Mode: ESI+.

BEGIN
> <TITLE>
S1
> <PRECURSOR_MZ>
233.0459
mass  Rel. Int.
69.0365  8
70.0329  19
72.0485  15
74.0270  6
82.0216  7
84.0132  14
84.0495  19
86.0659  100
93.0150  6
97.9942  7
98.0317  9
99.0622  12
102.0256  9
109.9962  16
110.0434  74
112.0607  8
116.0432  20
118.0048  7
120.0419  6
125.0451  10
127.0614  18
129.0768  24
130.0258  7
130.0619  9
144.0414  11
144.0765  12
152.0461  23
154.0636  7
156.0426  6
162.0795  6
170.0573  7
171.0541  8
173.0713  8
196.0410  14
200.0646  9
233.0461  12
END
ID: Unknown. Retention time: 0.4 min.

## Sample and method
Species named by the depositors: Several mushrooms species
MS platform: impact HD
Extract: methanol
Material: mushroom fruiting body tissue
Setting: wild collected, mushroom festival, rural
Project: Mount Pisgah Mushrooms 2019 Samples
Tags: Mushrooms, Mount Pisgah
MassIVE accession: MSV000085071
